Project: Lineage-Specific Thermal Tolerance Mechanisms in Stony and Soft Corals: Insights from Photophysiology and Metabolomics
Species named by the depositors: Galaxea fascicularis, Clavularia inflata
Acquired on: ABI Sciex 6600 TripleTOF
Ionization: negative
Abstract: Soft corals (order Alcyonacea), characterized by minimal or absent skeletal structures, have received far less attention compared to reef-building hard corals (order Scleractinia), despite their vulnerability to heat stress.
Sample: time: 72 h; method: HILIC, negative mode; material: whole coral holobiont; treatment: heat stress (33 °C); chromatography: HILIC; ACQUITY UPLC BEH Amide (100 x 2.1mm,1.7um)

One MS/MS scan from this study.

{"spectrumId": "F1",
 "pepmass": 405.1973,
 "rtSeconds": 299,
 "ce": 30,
 "msms": [[331.162, 999, "C13H23N4O6- (loss of C3H6O2)"], [301.155, 566, "C14H23NO6-•"], [257.156, 333], [361.176, 282], [103.051, 181, "C3H7N2O2-"], [200.134, 168], [274.143, 98], [233.124, 91, "C8H17N4O4-"], [287.143, 50]]}
Assignment: Tentative composition C16H29N4O8-. Another ion of the same compound would help confirm this.
